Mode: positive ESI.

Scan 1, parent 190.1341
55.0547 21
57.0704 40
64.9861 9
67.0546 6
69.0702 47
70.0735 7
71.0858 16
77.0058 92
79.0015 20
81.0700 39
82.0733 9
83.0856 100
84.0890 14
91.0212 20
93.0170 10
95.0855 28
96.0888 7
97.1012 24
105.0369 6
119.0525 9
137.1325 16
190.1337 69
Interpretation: Likely formula C10H20OS ([M+H]+, ion C10H21OS+). The selected precursor is its M+1 isotope peak. Eluted at 2.7 min.

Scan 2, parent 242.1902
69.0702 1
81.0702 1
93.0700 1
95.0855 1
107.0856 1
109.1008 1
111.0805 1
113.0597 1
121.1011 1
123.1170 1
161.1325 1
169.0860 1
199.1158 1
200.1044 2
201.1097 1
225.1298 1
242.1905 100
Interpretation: Ion formula C17H24N+; adduct and structure open. A better scan would help confirm this. Eluted at 2.7 min.

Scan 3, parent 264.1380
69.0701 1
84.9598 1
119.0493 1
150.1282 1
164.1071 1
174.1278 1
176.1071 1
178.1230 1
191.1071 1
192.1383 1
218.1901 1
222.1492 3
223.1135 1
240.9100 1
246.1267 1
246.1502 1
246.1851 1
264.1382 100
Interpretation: Best ion formula, uncertain: C18H18NO+. A better scan would help confirm this. Eluted at 2.8 min.

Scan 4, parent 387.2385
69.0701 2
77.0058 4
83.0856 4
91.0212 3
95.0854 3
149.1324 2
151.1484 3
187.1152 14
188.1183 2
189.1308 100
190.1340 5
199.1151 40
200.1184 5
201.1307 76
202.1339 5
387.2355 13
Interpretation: Best ion formula, uncertain: C20H35O7+. Another ion of the same compound would help confirm this. Much of the strong signal is not assigned to this ion. Eluted at 2.8 min.

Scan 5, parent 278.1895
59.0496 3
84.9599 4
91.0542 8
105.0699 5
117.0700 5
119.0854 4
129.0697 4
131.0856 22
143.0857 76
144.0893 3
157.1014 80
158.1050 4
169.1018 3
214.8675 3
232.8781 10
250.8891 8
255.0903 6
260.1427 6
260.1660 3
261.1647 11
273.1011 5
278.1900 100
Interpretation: Best ion formula, uncertain: C20H24N+. Eluted at 2.9 min.
Peak formulas, by exact mass: 91.0542 = C7H7+; 105.0699 = C8H9+; 117.0700 = C9H9+; 119.0854 = C9H11+; 129.0697 = C10H9+; 131.0856 = C10H11+; 143.0857 = C11H11+; 157.1014 = C12H13+; 261.1647 = C20H21+; 278.1900 = C20H24N+ precursor

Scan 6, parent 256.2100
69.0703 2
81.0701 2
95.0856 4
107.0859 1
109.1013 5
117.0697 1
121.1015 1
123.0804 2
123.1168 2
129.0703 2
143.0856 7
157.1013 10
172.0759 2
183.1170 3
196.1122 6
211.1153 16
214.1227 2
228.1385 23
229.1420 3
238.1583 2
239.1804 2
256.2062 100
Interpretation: By mass alone: 123.1168 C9H15+, 109.1013 C8H13+, 95.0856 C7H11+, 81.0701 C6H9+, 69.0703 C5H9+. Eluted at 2.8 min.

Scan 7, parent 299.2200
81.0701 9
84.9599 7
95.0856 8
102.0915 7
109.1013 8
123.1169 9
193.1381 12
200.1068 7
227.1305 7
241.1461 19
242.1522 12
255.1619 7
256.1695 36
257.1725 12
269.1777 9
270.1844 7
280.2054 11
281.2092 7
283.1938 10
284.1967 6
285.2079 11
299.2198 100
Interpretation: Mass differences fit H2O to 281.2092. By mass alone: 123.1169 C9H15+, 109.1013 C8H13+, 95.0856 C7H11+, 81.0701 C6H9+. Eluted at 2.9 min.

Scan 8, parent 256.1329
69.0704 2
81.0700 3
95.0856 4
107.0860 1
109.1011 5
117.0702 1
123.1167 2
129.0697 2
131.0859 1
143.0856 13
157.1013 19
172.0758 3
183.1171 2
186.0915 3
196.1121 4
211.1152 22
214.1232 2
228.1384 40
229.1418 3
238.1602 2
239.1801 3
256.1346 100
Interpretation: Best ion formula, uncertain: C16H18NO2+. Eluted at 2.8 min.
Peak formulas, by exact mass: 81.0700 = C6H9+; 95.0856 = C7H11+; 109.1011 = C8H13+; 129.0697 = C10H9+; 143.0856 = C11H11+; 157.1013 = C12H13+; 172.0758 = C11H10NO+; 183.1171 = C14H15+; 186.0915 = C12H12NO+; 196.1121 = C14H14N+; 214.1232 = C14H16NO+; 228.1384 = C15H18NO+; 256.1346 = C16H18NO2+ precursor

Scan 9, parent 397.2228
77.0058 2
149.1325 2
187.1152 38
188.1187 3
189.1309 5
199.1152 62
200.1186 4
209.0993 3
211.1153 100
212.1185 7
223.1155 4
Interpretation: Possibly a dimer of the ion at 199.1152. Ranked ion formulas (unconfirmed): C22H37O2S2+ (83% of fragment height). Eluted at 2.8 min.

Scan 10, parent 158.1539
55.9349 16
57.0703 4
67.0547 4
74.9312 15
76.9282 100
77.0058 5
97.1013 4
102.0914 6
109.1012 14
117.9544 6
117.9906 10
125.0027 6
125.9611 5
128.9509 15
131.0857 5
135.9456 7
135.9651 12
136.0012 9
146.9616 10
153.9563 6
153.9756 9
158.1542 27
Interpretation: Best ion formula, uncertain: C9H20NO+. Much of the strong signal is not assigned to this ion. Eluted at 2.9 min.

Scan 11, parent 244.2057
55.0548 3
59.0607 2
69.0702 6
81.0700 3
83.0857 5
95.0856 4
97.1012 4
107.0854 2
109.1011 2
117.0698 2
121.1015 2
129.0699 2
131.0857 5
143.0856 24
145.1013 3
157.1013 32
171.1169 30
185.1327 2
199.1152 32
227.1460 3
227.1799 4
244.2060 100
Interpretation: Ion formula C17H26N+; adduct and structure open. Eluted at 2.7 min.
Peak formulas, by exact mass: 55.0548 = C4H7+; 69.0702 = C5H9+; 81.0700 = C6H9+; 83.0857 = C6H11+; 95.0856 = C7H11+; 97.1012 = C7H13+; 107.0854 = C8H11+; 109.1011 = C8H13+; 117.0698 = C9H9+; 121.1015 = C9H13+; 129.0699 = C10H9+; 131.0857 = C10H11+; 143.0856 = C11H11+; 145.1013 = C11H13+; 157.1013 = C12H13+; 171.1169 = C13H15+; 185.1327 = C14H17+; 227.1799 = C17H23+; 244.2060 = C17H26N+ precursor

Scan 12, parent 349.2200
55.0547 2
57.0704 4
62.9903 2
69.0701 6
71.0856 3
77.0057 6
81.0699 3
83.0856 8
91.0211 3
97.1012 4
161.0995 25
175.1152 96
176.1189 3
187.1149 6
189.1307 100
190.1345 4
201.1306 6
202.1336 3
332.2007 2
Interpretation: Possibly a dimer of the ion at 175.1152. Ranked ion formulas (unconfirmed): C21H33O2S+ (85% of fragment height). Under C21H33O2S+: fragment formulas: 201.1306 C11H21OS+, 189.1307 C10H21OS+, 187.1149 C10H19OS+, 175.1152 C9H19OS+, 161.0995 C8H17OS+, 83.0856 C6H11+, 77.0057 C2H5OS+, 69.0701 C5H9+. Eluted at 2.8 min.

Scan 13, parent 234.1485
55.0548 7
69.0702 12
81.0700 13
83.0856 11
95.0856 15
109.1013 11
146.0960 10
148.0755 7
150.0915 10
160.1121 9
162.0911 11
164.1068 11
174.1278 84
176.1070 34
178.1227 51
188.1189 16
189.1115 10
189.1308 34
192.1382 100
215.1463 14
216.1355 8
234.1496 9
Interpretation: Best ion formula, uncertain: C14H20NO2+. Eluted at 2.8 min.
Peak formulas, by exact mass: 55.0548 = C4H7+; 69.0702 = C5H9+; 81.0700 = C6H9+; 83.0856 = C6H11+; 95.0856 = C7H11+; 109.1013 = C8H13+; 146.0960 = C10H12N+; 148.0755 = C9H10NO+; 150.0915 = C9H12NO+; 160.1121 = C11H14N+; 162.0911 = C10H12NO+; 164.1068 = C10H14NO+; 174.1278 = C12H16N+; 176.1070 = C11H14NO+; 178.1227 = C11H16NO+; 188.1189 = C13H16O+•; 192.1382 = C12H18NO+; 234.1496 = C14H20NO2+ precursor

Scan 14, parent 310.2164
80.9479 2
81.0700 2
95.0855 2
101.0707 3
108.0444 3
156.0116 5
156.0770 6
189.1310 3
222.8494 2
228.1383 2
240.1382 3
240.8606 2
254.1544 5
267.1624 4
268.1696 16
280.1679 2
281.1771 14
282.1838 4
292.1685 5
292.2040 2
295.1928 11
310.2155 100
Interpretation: Likely formula C21H27NO ([M+H]+, ion C21H28NO+). Eluted at 2.8 min.
Peak formulas, by exact mass: 81.0700 = C6H9+; 95.0855 = C7H11+; 108.0444 = C6H6NO+; 228.1383 = C15H18NO+; 240.1382 = C16H18NO+; 254.1544 = C17H20NO+; 267.1624 = C18H21NO+•; 268.1696 = C18H22NO+; 281.1771 = C19H23NO+•; 295.1928 = C20H25NO+•; 310.2155 = C21H28NO+ precursor
Possible structures for C21H27NO [M+H]+ (probability): Pseudopteroxazole, CC(C)=CC1CC(C)C2CCC(C)c3c2c1c(C)c1ncoc31 (11%); none of these (89%)

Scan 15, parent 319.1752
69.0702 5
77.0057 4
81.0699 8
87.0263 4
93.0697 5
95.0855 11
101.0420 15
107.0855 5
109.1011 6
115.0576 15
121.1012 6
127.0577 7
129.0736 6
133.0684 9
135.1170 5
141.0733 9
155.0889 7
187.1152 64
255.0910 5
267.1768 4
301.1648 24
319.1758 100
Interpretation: Best ion formula, uncertain: C15H27O7+. A better scan would help confirm this. Eluted at 2.7 min.

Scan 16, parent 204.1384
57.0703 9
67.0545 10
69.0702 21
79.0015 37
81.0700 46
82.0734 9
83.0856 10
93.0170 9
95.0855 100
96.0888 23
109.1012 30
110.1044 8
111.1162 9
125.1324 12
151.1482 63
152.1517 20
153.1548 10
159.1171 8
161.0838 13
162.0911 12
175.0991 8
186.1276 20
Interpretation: Likely formula C13H17NO ([M+H]+, ion C13H18NO+). Eluted at 2.8 min.
Peak formulas, by exact mass: 57.0703 = C4H9+; 67.0545 = C5H7+; 69.0702 = C5H9+; 81.0700 = C6H9+; 83.0856 = C6H11+; 95.0855 = C7H11+; 109.1012 = C8H13+; 111.1162 = C8H15+; 159.1171 = C12H15+; 161.0838 = C10H11NO+•; 162.0911 = C10H12NO+; 186.1276 = C13H16N+

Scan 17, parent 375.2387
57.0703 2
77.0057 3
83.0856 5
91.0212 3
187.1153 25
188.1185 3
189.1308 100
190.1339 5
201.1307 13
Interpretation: By mass alone: 83.0856 C6H11+. Ranked ion formulas (unconfirmed): C20H39O2S2+ (89% of fragment height). Eluted at 2.8 min.

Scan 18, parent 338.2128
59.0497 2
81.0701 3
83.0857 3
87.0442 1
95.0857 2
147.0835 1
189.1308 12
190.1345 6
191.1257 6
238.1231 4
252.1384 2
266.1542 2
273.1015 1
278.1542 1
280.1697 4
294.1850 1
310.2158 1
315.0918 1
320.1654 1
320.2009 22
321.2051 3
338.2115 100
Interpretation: Best ion formula, uncertain: C22H28NO2+. A better scan would help confirm this. Eluted at 2.9 min.
Peak formulas, by exact mass: 59.0497 = C3H7O+; 81.0701 = C6H9+; 83.0857 = C6H11+; 87.0442 = C4H7O2+; 95.0857 = C7H11+; 238.1231 = C16H16NO+; 252.1384 = C17H18NO+; 266.1542 = C18H20NO+; 278.1542 = C19H20NO+; 280.1697 = C19H22NO+; 294.1850 = C20H24NO+; 310.2158 = C21H28NO+; 320.2009 = C22H26NO+; 338.2115 = C22H28NO2+ precursor

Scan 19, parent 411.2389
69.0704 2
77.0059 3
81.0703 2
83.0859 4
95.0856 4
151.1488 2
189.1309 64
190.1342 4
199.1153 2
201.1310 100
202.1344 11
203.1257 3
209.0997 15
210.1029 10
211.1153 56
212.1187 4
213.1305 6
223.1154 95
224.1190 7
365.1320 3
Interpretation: Ranked ion formulas (unconfirmed): C23H39O2S2+ (78% of fragment height). Under C23H39O2S2+: peaks explained: 223.1154 C13H19OS+, 213.1305 C12H21OS+, 211.1153 C12H19OS+, 209.0997 C12H17OS+, 201.1310 C11H21OS+, 189.1309 C10H21OS+, 95.0856 C7H11+, 83.0859 C6H11+. Eluted at 2.9 min.

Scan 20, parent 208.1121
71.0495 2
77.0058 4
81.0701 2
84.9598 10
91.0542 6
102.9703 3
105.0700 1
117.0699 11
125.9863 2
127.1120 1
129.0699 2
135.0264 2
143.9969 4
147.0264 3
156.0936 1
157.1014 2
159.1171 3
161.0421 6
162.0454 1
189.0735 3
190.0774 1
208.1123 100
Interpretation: Ion formula C15H14N+; adduct and structure open. Eluted at 2.7 min.

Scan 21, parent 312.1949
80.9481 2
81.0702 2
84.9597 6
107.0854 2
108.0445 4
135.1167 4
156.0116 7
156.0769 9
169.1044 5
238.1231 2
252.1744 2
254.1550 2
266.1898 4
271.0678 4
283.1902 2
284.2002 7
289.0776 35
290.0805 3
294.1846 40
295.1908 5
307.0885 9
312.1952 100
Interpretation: Best ion formula, uncertain: C20H26NO2+. Eluted at 2.7 min.

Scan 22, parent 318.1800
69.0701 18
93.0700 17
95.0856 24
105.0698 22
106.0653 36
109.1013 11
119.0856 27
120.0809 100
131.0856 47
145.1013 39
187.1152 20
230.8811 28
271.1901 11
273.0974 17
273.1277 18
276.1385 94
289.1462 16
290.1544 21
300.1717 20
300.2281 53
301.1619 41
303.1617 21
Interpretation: By mass alone: 145.1013 C11H13+, 131.0856 C10H11+, 120.0809 C8H10N+, 119.0856 C9H11+, 109.1013 C8H13+, 106.0653 C7H8N+, 105.0698 C8H9+, 95.0856 C7H11+, 93.0700 C7H9+, 69.0701 C5H9+. Possible markers: 120.0809 (phenylalanine immonium). Eluted at 2.9 min.

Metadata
Source given for the study: environmental samples
Acquired on: Q Exactive
Preparation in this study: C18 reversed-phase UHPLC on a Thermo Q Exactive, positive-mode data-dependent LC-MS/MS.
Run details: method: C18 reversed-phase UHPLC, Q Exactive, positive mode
Dataset: EMP 500 Metabolomics
